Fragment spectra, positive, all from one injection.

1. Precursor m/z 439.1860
95.049 -> 12 <C6H7O+>;
107.086 -> 6 <C8H11+>;
109.065 -> 7 <C7H9O+>;
119.086 -> 5 <C9H11+>;
121.101 -> 5 <C9H13+>;
133.101 -> 5 <C10H13+>;
135.081 -> 6 <C9H11O+>;
139.076 -> 5 <C8H11O2+>;
159.117 -> 5 <C12H15+>;
161.096 -> 6 <C11H13O+>;
171.117 -> 5 <C13H15+>;
173.096 -> 6 <C12H13O+>;
199.112 -> 5 <C14H15O+>;
243.115 -> 10;
305.129 -> 12 <C19H17N2O2+>;
311.136 -> 10 <C15H21NO6+•>;
319.148 -> 6;
323.139 -> 62 <C19H19N2O3+>;
337.155 -> 14 <C20H21N2O3+>;
347.144 -> 11;
361.156 -> 29;
365.150 -> 100 <C21H21N2O4+ (C3H6O2 lost)>;
379.166 -> 7 <C22H23N2O4+ (C2H4O2 lost)>;
389.152 -> 10;
397.177 -> 35 <C22H25N2O5+ (C2H2O lost)>;
407.161 -> 17 <C23H23N2O5+ (CH4O lost)>;
421.176 -> 18 <C24H25N2O5+ (H2O lost)>;
439.186 -> 33 <C24H27N2O6+ (precursor)>
Identity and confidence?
Likely formula C24H26N2O6 ([M+H]+, ion C24H27N2O6+). Confidence 0.89. It comes off at 8.3 min.

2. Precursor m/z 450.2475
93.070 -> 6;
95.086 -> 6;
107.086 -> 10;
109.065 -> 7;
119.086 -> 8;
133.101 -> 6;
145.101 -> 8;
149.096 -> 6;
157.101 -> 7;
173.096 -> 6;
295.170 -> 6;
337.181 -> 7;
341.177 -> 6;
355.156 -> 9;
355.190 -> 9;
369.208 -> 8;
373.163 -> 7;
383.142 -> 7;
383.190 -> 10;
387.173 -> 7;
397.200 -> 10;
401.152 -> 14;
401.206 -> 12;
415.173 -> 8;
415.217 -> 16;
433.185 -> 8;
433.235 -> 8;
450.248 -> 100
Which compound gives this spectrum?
Tentative composition C24H36NO7+. A better scan would help confirm this. It comes off at 8.3 min.

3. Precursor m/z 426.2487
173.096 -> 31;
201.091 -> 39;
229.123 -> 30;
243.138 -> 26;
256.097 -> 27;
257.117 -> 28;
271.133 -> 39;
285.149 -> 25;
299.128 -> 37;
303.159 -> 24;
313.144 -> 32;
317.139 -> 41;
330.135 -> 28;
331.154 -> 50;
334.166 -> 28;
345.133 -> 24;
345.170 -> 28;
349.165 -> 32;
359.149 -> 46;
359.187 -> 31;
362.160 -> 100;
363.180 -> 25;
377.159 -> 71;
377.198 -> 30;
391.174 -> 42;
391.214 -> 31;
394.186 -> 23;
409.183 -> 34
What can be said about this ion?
Likely formula C22H32O7 ([M+NH4]+, ion C22H36NO7+). Some main peaks are unassigned, so the spectrum may be mixed. It comes off at 8.3 min.

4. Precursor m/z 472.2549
86.097 -> 12 <C5H12N+>;
93.070 -> 11 <C7H9+>;
95.049 -> 11 <C6H7O+>;
104.107 -> 100 <C5H14NO+>;
107.086 -> 14 <C8H11+>;
109.065 -> 12 <C7H9O+>;
119.086 -> 12 <C9H11+>;
121.101 -> 11 <C9H13+>;
123.080 -> 12 <C8H11O+>;
184.074 -> 15 <C9H12O4+•>;
217.087 -> 14 <C13H13O3+>;
257.118 -> 12 <C16H17O3+>;
285.112 -> 13;
303.123 -> 15;
313.144 -> 11;
317.139 -> 11;
327.159 -> 13 <C20H23O4+>;
345.133 -> 14;
345.170 -> 18 <C20H25O5+>;
363.143 -> 16;
373.166 -> 15 <C21H25O6+ (C2H13NO3 lost)>;
377.156 -> 13;
391.130 -> 13;
391.180 -> 15;
395.167 -> 12;
405.143 -> 12;
405.198 -> 19;
423.157 -> 23
Annotation?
Tentative composition C23H38NO9+. Another ion of the same compound would help confirm this. Confidence 0.83. It comes off at 8.4 min.

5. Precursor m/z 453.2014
150.092 -> 100 <C9H12NO+>;
230.081 -> 8 <C13H12NO3+>;
242.081 -> 9 <C14H12NO3+>;
284.092 -> 9 <C16H14NO4+>;
316.118 -> 27 <C17H18NO5+>;
379.166 -> 15 <C22H23N2O4+ (C3H6O2 lost)>;
411.192 -> 7 <C23H27N2O5+ (C2H2O lost)>;
453.203 -> 4 <C25H29N2O6+ (precursor)>
Annotation?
Tentative composition C25H29N2O6+. Confidence 0.88. It comes off at 8.4 min.

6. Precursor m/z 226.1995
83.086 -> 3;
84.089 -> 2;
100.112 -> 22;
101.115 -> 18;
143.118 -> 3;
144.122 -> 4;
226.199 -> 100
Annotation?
[M+H]+ of C13H24N2O: Dicyclohexylurea, O=C(NC1CCCCC1)NC1CCCCC1. Likely class: Organic carbonic acids and derivatives. The selected precursor is its M+1 isotope peak. Confidence 0.91. It comes off at 8.4 min.

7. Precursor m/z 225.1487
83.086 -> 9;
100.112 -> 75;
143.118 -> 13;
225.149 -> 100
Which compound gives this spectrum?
Ion formula C13H21O3+; adduct and structure open. A better scan would help confirm this. It comes off at 8.5 min.

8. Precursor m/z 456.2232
107.086 -> 45 <C8H11+>;
109.065 -> 52 <C7H9O+>;
173.096 -> 42 <C12H13O+>;
241.123 -> 46 <C16H17O2+>;
269.118 -> 47;
283.133 -> 47;
287.128 -> 56;
297.149 -> 44 <C19H21O3+>;
301.143 -> 55;
311.128 -> 44 <C19H19O4+>;
315.123 -> 51;
315.159 -> 50 <C19H23O4+>;
319.154 -> 42 <C18H23O5+>;
329.138 -> 74 <C19H21O5+>;
329.176 -> 52 <C20H25O4+>;
343.154 -> 44 <C20H23O5+>;
343.191 -> 54 <C21H27O4+>;
347.149 -> 70 <C19H23O6+>;
361.165 -> 73 <C20H25O6+ (C2H9NO3 lost)>;
361.202 -> 45 <C21H29O5+ (CH5NO4 lost)>;
371.189 -> 44;
375.142 -> 44;
379.175 -> 47 <C20H27O7+ (C2H7NO2 lost)>;
389.154 -> 62;
389.203 -> 59;
407.167 -> 100;
421.178 -> 67;
439.195 -> 51
Best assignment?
Likely formula C22H30O9 ([M+NH4]+, ion C22H34NO9+). Confidence 0.96. It comes off at 8.5 min.

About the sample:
Source given for the study: Ocean Environmental Samples
Instrument: Q Exactive
Method: Q Exactive
Project: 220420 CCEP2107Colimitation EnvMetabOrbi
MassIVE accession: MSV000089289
